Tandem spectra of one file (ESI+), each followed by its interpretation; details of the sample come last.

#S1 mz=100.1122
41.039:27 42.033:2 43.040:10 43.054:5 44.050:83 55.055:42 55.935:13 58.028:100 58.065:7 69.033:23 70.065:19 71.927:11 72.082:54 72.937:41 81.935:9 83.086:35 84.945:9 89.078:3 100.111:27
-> Tentative composition C6H14N+. The call may need more than this one scan.

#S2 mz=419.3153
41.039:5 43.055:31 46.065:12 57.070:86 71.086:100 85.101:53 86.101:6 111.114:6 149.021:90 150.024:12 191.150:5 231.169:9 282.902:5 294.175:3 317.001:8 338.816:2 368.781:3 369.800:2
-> Tentative composition C26H43O4+. The call may need more than this one scan.
Annotated peaks: 41.039 C3H5+; 43.055 C3H7+; 57.070 C4H9+; 71.086 C5H11+; 85.101 C6H13+

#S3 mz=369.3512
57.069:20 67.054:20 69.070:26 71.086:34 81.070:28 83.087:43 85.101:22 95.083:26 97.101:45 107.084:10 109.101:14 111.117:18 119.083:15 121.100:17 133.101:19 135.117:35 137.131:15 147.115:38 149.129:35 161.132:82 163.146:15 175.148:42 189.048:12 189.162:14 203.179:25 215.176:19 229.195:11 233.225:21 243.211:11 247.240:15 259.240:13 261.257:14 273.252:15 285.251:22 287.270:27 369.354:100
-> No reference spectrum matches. Formula: undetermined. Fragments with one fitting formula: 161.132 C12H17+, 135.117 C10H15+, 133.101 C10H13+, 111.117 C8H15+, 109.101 C8H13+, 97.101 C7H13+, 85.101 C6H13+, 81.070 C6H9+, 71.086 C5H11+, 69.070 C5H9+, 67.054 C5H7+, 57.069 C4H9+.

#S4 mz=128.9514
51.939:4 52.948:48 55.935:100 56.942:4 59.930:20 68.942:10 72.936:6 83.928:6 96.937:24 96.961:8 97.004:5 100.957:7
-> Likely inorganic or metal-containing ion.

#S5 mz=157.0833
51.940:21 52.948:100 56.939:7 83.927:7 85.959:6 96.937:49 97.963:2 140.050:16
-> Likely inorganic or metal-containing ion.

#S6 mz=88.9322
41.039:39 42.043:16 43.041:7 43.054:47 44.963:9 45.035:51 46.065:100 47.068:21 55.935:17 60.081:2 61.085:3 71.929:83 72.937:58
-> Likely iron adduct ion: FeHO2+.

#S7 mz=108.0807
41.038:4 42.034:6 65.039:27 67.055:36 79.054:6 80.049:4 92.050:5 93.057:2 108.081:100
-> Tentative composition C7H10N+. The call may need more than this one scan.
Annotated peaks: 41.038 C3H5+ (loss of C4H5N); 42.034 C2H4N+ (loss of C5H6); 65.039 C5H5+ (loss of C2H5N); 67.055 C5H7+ (loss of C2H3N); 79.054 C6H7+ (loss of CH3N); 80.049 C5H6N+ (loss of C2H4); 108.081 C7H10N+ precursor

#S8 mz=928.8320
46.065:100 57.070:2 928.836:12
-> Tentative composition C59H110NO6+. Likely class: Glycerolipids.

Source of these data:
Source: Homo sapiens
Acquired on: 6545 Q-TOF LC/MS
Dataset: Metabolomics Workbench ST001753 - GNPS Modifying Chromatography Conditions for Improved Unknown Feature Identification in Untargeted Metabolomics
